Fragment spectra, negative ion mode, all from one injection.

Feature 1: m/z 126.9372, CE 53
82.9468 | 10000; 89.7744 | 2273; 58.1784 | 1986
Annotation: Likely inorganic or metal-containing ion. A better scan would help confirm this. Retention time: 21.2 min.

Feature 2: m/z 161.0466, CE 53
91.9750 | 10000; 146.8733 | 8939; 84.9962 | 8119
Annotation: Best ion formula, uncertain: C7H5N4O-. A better scan would help confirm this. Some main peaks are unassigned, so the spectrum may be mixed. The spectrum may be mixed. Retention time: 21.2 min.

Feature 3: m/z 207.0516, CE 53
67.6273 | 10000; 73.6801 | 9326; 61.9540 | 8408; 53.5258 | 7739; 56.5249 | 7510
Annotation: Best ion formula, uncertain: C8H7N4O3-. This ion alone may not settle the call. Some main peaks are unassigned, so the spectrum may be mixed. Retention time: 21.2 min.

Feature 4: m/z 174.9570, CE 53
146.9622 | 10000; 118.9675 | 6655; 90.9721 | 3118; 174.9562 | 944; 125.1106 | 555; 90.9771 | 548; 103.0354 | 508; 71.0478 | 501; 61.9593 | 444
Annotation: Probably not a sample metabolite as such: calcium adduct ion, CaC3H3O6-. Retention time: 21.3 min.

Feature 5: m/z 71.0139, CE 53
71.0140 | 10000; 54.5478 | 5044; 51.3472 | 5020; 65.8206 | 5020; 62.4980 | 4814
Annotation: Best ion formula, uncertain: C3H3O2-. This ion alone may not settle the call. Some main peaks are unassigned, so the spectrum may be mixed. Retention time: 21.3 min.

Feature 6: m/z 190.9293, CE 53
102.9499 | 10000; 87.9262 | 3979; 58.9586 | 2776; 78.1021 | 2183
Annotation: Likely inorganic or metal-containing ion. Retention time: 21.4 min.

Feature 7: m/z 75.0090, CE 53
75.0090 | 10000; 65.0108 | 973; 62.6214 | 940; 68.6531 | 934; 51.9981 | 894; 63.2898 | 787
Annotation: Best ion formula, uncertain: C2H3O3-. A better scan would help confirm this. Retention time: 21.4 min.

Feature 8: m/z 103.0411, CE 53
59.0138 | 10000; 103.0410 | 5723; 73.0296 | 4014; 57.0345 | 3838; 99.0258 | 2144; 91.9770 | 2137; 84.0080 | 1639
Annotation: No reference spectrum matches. No formula scored well. Retention time: 21.5 min.

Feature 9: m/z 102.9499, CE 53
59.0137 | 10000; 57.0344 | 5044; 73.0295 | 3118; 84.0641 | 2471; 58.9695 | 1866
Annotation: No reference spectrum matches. No formula scored well. The spectrum may be mixed. Retention time: 21.5 min.

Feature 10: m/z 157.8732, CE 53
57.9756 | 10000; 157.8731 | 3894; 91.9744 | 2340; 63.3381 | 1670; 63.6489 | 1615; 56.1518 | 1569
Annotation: Likely inorganic or metal-containing ion. A better scan would help confirm this. Retention time: 21.5 min.

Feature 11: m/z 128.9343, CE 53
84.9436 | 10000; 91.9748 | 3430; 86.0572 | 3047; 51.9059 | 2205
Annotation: Likely inorganic or metal-containing ion. The spectrum may be mixed. Retention time: 21.7 min.

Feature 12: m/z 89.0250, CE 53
89.0251 | 10000 (precursor); 71.0138 | 293 (C3H3O2- (H2O lost)); 87.0092 | 227; 72.9934 | 51 (C2HO3- (CH4 lost))
Annotation: C3H5O3-; most likely C3H6O3 as [M-H]-. No structure assigned. Retention time: 21.7 min.
Ranked candidates for C3H6O3 [M-H]-: Lactic acid, CC(O)C(=O)O, p=0.17; 1,1-dihydroxypropan-2-one, CC(=O)C(O)O, p=0.08; Dihydroxyacetone, O=C(CO)CO, p=0.06; prop-2-ene-1,1,2-triol, C=C(O)C(O)O, p=0.05; 3,3-dihydroxypropanal, O=CCC(O)O, p=0.04; other, p=0.60

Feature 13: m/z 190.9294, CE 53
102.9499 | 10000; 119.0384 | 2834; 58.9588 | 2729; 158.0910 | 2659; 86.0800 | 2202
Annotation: Likely inorganic or metal-containing ion. A better scan would help confirm this. Retention time: 21.8 min.

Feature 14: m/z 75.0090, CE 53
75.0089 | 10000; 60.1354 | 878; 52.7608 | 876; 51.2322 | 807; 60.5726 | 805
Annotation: Composition C2H3O3-; not identified further. A better scan would help confirm this. Retention time: 21.8 min.

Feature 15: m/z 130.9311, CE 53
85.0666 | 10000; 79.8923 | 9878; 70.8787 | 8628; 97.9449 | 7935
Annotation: Likely inorganic or metal-containing ion. The spectrum may be mixed. Retention time: 21.8 min.

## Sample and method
Source: Rattus norvegicus
Mass spectrometer: Thermo Q Exactive Orbitrap
Treatment: vehicle (saline)
Material: serum
Health: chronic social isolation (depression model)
Time: 3 weeks treatment
Sample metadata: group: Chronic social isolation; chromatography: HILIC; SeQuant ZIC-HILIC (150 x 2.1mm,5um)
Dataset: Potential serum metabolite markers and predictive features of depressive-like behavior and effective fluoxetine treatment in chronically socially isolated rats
